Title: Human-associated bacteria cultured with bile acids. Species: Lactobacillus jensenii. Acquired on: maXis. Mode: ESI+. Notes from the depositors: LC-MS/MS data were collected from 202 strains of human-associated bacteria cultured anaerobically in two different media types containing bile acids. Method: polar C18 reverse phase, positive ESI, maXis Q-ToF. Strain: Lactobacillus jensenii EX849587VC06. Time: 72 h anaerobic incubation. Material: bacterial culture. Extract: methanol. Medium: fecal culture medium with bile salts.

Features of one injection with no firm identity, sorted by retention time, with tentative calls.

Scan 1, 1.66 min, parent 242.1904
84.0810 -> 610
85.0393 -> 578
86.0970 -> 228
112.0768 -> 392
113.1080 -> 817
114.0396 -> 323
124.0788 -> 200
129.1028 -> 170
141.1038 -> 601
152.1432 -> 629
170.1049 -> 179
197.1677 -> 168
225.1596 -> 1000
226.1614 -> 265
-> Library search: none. Formula: undetermined. By mass alone: 86.0970 C5H12N+, 84.0810 C5H10N+. Often a marker: 86.0970 (leucine or isoleucine immonium), 84.0810 (lysine or pipecolate immonium); isomers are possible.

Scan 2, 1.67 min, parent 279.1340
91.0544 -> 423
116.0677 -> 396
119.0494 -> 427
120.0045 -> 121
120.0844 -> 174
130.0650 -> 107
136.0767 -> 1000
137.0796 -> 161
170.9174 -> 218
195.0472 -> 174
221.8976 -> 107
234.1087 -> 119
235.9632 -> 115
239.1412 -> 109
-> C14H19N2O4+; most likely C14H18N2O4 as [M+H]+. No structure assigned.

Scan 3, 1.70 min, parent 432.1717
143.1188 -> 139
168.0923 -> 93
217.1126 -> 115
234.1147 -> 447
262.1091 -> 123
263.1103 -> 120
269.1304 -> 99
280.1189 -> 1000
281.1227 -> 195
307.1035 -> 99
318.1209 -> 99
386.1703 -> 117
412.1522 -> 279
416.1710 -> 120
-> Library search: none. Formula: undetermined. By mass alone: 143.1188 C7H15N2O+.

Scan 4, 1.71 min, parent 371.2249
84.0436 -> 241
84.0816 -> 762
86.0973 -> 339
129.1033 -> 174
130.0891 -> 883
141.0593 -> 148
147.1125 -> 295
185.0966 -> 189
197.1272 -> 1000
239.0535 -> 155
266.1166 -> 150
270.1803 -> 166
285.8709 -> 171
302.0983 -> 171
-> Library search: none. Formula: undetermined. By mass alone: 147.1125 C6H15N2O2+, 129.1033 C6H13N2O+, 86.0973 C5H12N+, 84.0816 C5H10N+. Often a marker: 86.0973 (leucine or isoleucine immonium), 84.0816 (lysine or pipecolate immonium); isomers are possible.

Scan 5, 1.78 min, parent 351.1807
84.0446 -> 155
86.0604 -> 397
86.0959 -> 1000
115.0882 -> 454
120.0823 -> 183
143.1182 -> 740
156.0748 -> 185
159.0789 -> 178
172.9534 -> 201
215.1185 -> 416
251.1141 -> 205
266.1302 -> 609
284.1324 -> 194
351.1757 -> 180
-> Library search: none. Formula: undetermined. By mass alone: 86.0959 C5H12N+, 86.0604 C4H8NO+, 84.0446 C4H6NO+. Often a marker: 86.0959 (leucine or isoleucine immonium), 84.0446 (glutamate or glutamine fragment); isomers are possible.

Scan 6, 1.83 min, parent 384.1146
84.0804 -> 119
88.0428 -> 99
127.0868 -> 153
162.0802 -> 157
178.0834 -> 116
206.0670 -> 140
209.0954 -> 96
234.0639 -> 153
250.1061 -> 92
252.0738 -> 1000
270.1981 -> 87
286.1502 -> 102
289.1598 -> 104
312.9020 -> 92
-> [M+H]+ of C14H17N5O8; a weak lead is S-N6-succinyladenosine, O=C(O)CC(Nc1ncnc2c1ncn2C1OC(CO)C(O)C1O)C(=O)O or something close to it. Estimated probability 0.66.
Assigned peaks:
m/z 252.0738 C9H10N5O4+
m/z 178.0834 C5H12N3O4+
m/z 127.0868 C6H11N2O+
m/z 84.0804 C5H10N+
Chance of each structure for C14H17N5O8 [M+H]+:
S-N6-succinyladenosine, O=C(O)CC(Nc1ncnc2c1ncn2C1OC(CO)C(O)C1O)C(=O)O, p=0.47
Nc1nc2c(c(=O)[nH]1)n(CC=CC(=O)O)c(=O)n2C1OC(CO)C(O)C1O, p=0.18
none of these, p=0.35

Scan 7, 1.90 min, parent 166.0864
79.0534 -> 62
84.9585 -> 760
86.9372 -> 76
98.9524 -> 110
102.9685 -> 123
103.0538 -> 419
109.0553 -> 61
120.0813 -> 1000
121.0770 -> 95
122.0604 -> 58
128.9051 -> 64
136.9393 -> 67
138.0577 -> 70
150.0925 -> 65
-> [M+H]+ of C9H11NO2, probably Phenylalanine, NC(Cc1ccccc1)C(=O)O. A better scan would help confirm this. Estimated probability 0.72.
Assigned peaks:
m/z 122.0604 C7H8NO+
m/z 120.0813 C8H10N+ phenylalanine immonium
m/z 103.0538 C8H7+
Chance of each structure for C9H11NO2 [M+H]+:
Phenylalanine, NC(Cc1ccccc1)C(=O)O, p=0.72
none of these, p=0.28

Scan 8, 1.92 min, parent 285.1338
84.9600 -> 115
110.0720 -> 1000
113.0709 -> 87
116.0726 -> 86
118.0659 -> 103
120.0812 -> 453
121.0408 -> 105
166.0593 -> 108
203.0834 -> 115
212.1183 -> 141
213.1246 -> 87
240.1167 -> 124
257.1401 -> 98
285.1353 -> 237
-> C15H17N4O2+; most likely C15H16N4O2 as [M+H]+. No structure assigned. A better scan would help confirm this. Estimated probability 0.74.
Assigned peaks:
m/z 285.1353 precursor
m/z 257.1401 C14H17N4O+
m/z 212.1183 C13H14N3+
m/z 121.0408 C6H5N2O+
m/z 120.0812 C8H10N+
m/z 118.0659 C8H8N+
m/z 113.0709 C5H9N2O+
m/z 110.0720 C5H8N3+
Chance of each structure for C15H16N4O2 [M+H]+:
CYCLO(-HIS-PHE), O=C1NC(Cc2cnc[nH]2)C(=O)NC1Cc1ccccc1, p=0.32
none of these, p=0.68

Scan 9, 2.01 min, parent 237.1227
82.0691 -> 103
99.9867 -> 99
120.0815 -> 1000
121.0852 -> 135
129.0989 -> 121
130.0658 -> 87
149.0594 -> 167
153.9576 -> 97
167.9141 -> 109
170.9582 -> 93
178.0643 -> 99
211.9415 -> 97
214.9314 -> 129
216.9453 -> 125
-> C12H17N2O3+; most likely C12H16N2O3 as [M+H]+. No structure assigned. Likely class: Carboxylic acids and derivatives. Estimated probability 0.76.
Assigned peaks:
m/z 149.0594 C9H9O2+
m/z 130.0658 C9H8N+
m/z 120.0815 C8H10N+

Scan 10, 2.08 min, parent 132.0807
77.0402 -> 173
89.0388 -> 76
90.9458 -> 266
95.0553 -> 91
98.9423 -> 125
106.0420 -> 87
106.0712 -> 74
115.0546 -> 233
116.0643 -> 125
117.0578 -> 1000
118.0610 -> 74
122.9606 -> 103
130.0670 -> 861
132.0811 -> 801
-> Composition C9H10N+; not identified further. A better scan would help confirm this.

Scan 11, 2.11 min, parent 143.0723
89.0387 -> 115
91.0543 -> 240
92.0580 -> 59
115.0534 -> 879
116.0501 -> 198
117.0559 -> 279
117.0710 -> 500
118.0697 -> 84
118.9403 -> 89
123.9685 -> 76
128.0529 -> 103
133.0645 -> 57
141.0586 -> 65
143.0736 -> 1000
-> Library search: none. Formula: undetermined. By mass alone: 117.0559 C5H9O3+, 116.0501 C8H6N+, 91.0543 C7H7+, 89.0387 C7H5+. Often a marker: 91.0543 (benzyl or tropylium); isomers are possible.

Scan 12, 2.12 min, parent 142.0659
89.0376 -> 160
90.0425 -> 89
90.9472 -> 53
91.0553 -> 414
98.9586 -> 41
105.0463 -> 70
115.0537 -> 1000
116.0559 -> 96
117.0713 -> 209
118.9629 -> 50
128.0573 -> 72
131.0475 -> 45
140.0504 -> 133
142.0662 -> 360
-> Ion formula probably C10H8N+. A better scan would help confirm this. Estimated probability 0.87.
Assigned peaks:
m/z 142.0662 precursor
m/z 115.0537 C9H7+

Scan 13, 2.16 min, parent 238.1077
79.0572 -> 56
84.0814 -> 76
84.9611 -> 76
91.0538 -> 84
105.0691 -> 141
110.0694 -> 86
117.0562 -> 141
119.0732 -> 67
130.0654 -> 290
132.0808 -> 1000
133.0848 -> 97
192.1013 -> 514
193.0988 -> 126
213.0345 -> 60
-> C12H16NO4+; most likely C12H15NO4 as [M+H]+. No structure assigned. Likely class: Carboxylic acids and derivatives. A better scan would help confirm this. Estimated probability 0.93.
Assigned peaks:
m/z 192.1013 C11H14NO2+
m/z 132.0808 C9H10N+
m/z 130.0654 C9H8N+
m/z 91.0538 C7H7+
m/z 84.0814 C5H10N+
Chance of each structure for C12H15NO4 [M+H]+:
2-[(2-methoxyacetyl)amino]-3-phenylpropanoic acid, COCC(=O)NC(Cc1ccccc1)C(=O)O, p=0.12
N-lactoyl-phenylalanine, CC(O)C(=O)NC(Cc1ccccc1)C(=O)O, p=0.05
none of these, p=0.83

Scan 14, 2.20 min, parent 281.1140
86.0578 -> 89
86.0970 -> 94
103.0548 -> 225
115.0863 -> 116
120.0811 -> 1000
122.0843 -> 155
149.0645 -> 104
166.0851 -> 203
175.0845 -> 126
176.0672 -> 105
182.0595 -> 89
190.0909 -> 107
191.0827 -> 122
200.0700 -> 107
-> [M+H]+ of C13H16N2O5; a weak lead is Asp-Phe, NC(CC(=O)O)C(=O)NC(Cc1ccccc1)C(=O)O or something close to it. Estimated probability 0.58.
Assigned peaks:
m/z 200.0700 C12H10NO2+
m/z 191.0827 C10H11N2O2+
m/z 182.0595 C12H8NO+
m/z 120.0811 C8H10N+
m/z 115.0863 C5H11N2O+
m/z 103.0548 C8H7+
m/z 86.0970 C5H12N+
Chance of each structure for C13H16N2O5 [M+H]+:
Asp-Phe, NC(CC(=O)O)C(=O)NC(Cc1ccccc1)C(=O)O, p=0.58
H-phe-asp-oh, NC(Cc1ccccc1)C(=O)NC(CC(=O)O)C(=O)O, p=0.16
beta-aspartyl-phenylalanine, NC(CC(=O)NC(Cc1ccccc1)C(=O)O)C(=O)O, p=0.03
none of these, p=0.23

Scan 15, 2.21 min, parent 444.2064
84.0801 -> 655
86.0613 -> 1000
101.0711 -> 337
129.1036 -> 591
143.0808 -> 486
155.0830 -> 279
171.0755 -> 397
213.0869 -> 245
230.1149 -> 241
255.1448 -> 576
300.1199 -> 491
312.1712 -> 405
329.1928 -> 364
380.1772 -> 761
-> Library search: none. Formula: undetermined. By mass alone: 101.0711 C4H9N2O+, 84.0801 C5H10N+. Often a marker: 84.0801 (lysine or pipecolate immonium); isomers are possible.

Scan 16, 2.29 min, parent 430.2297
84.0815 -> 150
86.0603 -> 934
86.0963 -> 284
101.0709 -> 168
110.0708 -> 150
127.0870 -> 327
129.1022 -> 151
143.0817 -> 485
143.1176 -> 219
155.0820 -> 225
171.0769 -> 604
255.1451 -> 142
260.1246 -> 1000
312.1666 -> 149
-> Ion formula probably C18H32N5O7+. Estimated probability 0.58.
Assigned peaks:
m/z 312.1666 C13H22N5O4+
m/z 260.1246 C10H18N3O5+
m/z 171.0769 C7H11N2O3+
m/z 155.0820 C7H11N2O2+
m/z 143.1176 C7H15N2O+
m/z 143.0817 C6H11N2O2+
m/z 129.1022 C6H13N2O+
m/z 127.0870 C6H11N2O+
m/z 110.0708 C5H8N3+
m/z 101.0709 C4H9N2O+
m/z 86.0963 C5H12N+
m/z 86.0603 C4H8NO+
m/z 84.0815 C5H10N+

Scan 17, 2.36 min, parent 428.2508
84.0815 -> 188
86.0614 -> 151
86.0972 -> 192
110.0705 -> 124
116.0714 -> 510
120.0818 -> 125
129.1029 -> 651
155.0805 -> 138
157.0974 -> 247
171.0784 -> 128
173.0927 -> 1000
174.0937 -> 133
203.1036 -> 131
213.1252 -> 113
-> C19H34N5O6+; most likely C19H33N5O6 as [M+H]+. No structure assigned. Estimated probability 0.79.
Assigned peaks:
m/z 203.1036 C8H15N2O4+
m/z 173.0927 C7H13N2O3+
m/z 157.0974 C7H13N2O2+
m/z 155.0805 C5H9N5O+•
m/z 129.1029 C6H13N2O+
m/z 120.0818 C8H10N+
m/z 116.0714 C5H10NO2+
m/z 86.0972 C5H12N+
m/z 84.0815 C5H10N+
Chance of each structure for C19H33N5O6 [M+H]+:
CC(C)C(NC(=O)CN)C(=O)NC(C(=O)NCC(=O)N1CCCC1C(=O)O)C(C)C (in silico), p=0.10
none of these, p=0.90

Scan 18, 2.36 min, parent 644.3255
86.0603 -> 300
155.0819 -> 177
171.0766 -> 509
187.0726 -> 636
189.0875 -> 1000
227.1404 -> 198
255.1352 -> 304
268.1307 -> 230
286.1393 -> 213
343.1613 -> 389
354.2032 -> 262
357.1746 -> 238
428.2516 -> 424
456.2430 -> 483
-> C27H46N7O11+; most likely C27H45N7O11 as [M+H]+. No structure assigned. Estimated probability 0.77.
Assigned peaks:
m/z 227.1404 C11H19N2O3+
m/z 189.0875 C7H13N2O4+
m/z 171.0766 C7H11N2O3+
m/z 155.0819 C7H11N2O2+
m/z 86.0603 C4H8NO+

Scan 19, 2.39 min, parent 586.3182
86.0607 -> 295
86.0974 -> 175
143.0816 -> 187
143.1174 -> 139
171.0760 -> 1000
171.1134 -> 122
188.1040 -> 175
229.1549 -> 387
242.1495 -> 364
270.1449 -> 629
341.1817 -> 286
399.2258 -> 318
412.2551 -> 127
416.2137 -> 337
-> C25H44N7O9+; most likely C25H43N7O9 as [M+H]+. No structure assigned. Estimated probability 0.81.
Assigned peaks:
m/z 416.2137 C17H30N5O7+
m/z 399.2258 C18H31N4O6+
m/z 270.1449 C12H20N3O4+
m/z 242.1495 C11H20N3O3+
m/z 229.1549 C11H21N2O3+
m/z 188.1040 C7H14N3O3+
m/z 171.1134 C8H15N2O2+
m/z 171.0760 C7H11N2O3+
m/z 143.1174 C7H15N2O+
m/z 143.0816 C6H11N2O2+
m/z 86.0974 C5H12N+
m/z 86.0607 C4H8NO+

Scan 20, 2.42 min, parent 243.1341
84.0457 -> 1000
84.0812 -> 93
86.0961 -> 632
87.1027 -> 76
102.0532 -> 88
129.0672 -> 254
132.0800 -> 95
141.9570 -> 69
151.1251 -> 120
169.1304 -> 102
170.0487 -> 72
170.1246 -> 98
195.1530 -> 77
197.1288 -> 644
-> C11H19N2O4+; most likely C11H18N2O4 as [M+H]+. No structure assigned.

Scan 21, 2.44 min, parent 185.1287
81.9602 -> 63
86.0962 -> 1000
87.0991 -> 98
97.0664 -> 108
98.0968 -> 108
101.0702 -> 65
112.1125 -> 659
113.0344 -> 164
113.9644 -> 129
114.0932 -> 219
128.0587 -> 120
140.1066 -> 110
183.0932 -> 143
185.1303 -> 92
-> C9H17N2O2+; most likely C9H16N2O2 as [M+H]+. No structure assigned. Likely class: Carboxylic acids and derivatives. Estimated probability 0.75.
Assigned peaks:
m/z 185.1303 precursor
m/z 140.1066 C8H14NO+
m/z 113.0344 C4H5N2O2+
m/z 112.1125 C7H14N+
m/z 98.0968 C6H12N+
m/z 86.0962 C5H12N+
Chance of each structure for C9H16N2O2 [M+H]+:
3-methyl-6-(2-methylpropyl)piperazine-2,5-dione, CC(C)CC1NC(=O)C(C)NC1=O, p=0.20
3-[(2S)-Butan-2-yl]-6-methylpiperazine-2,5-dione, CCC(C)C1NC(=O)C(C)NC1=O, p=0.09
none of these, p=0.71

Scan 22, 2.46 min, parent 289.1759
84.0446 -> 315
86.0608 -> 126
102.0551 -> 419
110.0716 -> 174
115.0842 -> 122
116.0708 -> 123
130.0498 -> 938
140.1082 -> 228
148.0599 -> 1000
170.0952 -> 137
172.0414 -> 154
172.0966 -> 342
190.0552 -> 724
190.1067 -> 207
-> [M+H]+ of C13H24N2O5; a weak lead is 2-(8-aminooctanoylamino)pentanedioic acid, NCCCCCCCC(=O)NC(CCC(=O)O)C(=O)O or something close to it. Likely class: Carboxylic acids and derivatives. Estimated probability 0.50.
Assigned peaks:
m/z 190.1067 C8H16NO4+
m/z 172.0966 C8H14NO3+
m/z 148.0599 C5H10NO4+
m/z 140.1082 C8H14NO+
m/z 130.0498 C5H8NO3+
m/z 116.0708 C5H10NO2+
m/z 102.0551 C4H8NO2+
m/z 86.0608 C4H8NO+
m/z 84.0446 C4H6NO+
Chance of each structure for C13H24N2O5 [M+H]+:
2-(8-aminooctanoylamino)pentanedioic acid, NCCCCCCCC(=O)NC(CCC(=O)O)C(=O)O, p=0.34
2-(heptan-2-ylcarbamoylamino)pentanedioic acid, CCCCCC(C)NC(=O)NC(CCC(=O)O)C(=O)O, p=0.05
none of these, p=0.61

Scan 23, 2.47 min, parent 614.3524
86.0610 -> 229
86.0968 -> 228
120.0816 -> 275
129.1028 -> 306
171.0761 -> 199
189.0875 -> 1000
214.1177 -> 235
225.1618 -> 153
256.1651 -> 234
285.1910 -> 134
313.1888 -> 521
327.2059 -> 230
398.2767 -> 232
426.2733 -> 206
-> C27H48N7O9+; most likely C27H47N7O9 as [M+H]+. No structure assigned. Estimated probability 0.85.
Assigned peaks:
m/z 313.1888 C14H25N4O4+
m/z 285.1910 C11H23N7O2+•
m/z 256.1651 C12H22N3O3+
m/z 214.1177 C7H14N6O2+•
m/z 189.0875 C7H13N2O4+
m/z 171.0761 C7H11N2O3+
m/z 129.1028 C6H13N2O+
m/z 120.0816 C8H10N+
m/z 86.0968 C5H12N+
m/z 86.0610 C4H8NO+

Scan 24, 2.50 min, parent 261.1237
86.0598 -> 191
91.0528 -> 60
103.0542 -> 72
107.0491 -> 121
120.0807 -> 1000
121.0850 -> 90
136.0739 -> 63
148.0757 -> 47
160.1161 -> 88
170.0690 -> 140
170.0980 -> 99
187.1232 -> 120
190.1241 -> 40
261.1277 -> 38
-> C14H17N2O3+; most likely C14H16N2O3 as [M+H]+. No structure assigned. A better scan would help confirm this. Estimated probability 0.73.
Assigned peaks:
m/z 187.1232 C12H15N2+
m/z 170.0690 C7H10N2O3+•
m/z 148.0757 C9H10NO+
m/z 120.0807 C8H10N+
m/z 107.0491 C7H7O+
m/z 103.0542 C8H7+
m/z 86.0598 C4H8NO+

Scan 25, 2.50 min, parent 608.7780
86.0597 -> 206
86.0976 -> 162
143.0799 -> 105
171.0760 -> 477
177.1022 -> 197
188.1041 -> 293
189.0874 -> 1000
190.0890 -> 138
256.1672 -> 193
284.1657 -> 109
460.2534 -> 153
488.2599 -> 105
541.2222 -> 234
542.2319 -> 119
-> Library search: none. Formula: undetermined. By mass alone: 171.0760 C7H11N2O3+, 86.0597 C4H8NO+.

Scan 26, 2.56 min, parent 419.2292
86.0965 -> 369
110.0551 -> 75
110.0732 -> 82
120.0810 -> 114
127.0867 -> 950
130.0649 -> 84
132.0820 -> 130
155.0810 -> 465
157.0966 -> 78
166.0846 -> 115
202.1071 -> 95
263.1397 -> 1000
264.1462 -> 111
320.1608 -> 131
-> C21H31N4O5+; most likely C21H30N4O5 as [M+H]+. No structure assigned. Estimated probability 0.77.
Assigned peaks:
m/z 320.1608 C16H22N3O4+
m/z 264.1462 C14H20N2O3+•
m/z 263.1397 C14H19N2O3+
m/z 202.1071 C9H16NO4+
m/z 157.0966 C7H13N2O2+
m/z 155.0810 C7H11N2O2+
m/z 132.0820 C9H10N+
m/z 130.0649 C9H8N+
m/z 127.0867 C6H11N2O+
m/z 120.0810 C8H10N+
m/z 86.0965 C5H12N+

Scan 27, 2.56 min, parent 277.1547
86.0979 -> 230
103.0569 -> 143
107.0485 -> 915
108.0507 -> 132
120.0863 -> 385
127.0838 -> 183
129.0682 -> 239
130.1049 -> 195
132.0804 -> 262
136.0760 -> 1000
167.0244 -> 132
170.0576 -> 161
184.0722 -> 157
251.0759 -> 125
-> C15H21N2O3+; most likely C15H20N2O3 as [M+H]+. No structure assigned.

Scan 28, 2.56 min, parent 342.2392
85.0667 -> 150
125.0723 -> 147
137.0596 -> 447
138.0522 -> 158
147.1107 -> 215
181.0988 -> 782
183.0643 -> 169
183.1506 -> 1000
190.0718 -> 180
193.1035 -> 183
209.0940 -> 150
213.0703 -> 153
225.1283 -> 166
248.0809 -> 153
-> Composition C17H32N3O4+; not identified further. A better scan would help confirm this.

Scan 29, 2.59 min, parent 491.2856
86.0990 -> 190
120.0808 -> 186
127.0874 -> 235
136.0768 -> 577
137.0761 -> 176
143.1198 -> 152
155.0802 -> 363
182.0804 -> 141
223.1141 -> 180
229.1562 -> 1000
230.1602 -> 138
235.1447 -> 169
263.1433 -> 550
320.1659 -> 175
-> Ion formula probably C25H39N4O6+. Estimated probability 0.78.
Assigned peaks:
m/z 263.1433 C19H19O+
m/z 235.1447 C13H19N2O2+
m/z 229.1562 C11H21N2O3+
m/z 182.0804 C7H10N4O2+•
m/z 136.0768 C8H10NO+
m/z 127.0874 C6H11N2O+
m/z 120.0808 C8H10N+
Chance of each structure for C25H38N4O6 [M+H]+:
tyrosyl-l-valyl-l-prolyl-l-leucine, CC(C)CC(NC(=O)C1CCCN1C(=O)C(NC(=O)C(N)Cc1ccc(O)cc1)C(C)C)C(=O)O, p=0.34
CCC(C)C(NC(=O)C1CCCN1C(=O)C(Cc1ccc(O)cc1)NC(=O)C(N)C(C)C)C(=O)O (in silico), p=0.03
CCC(C)C(NC(=O)C1CCCN1C(=O)C(NC(=O)C(N)Cc1ccc(O)cc1)C(C)C)C(=O)O (in silico), p=0.03
none of these, p=0.60
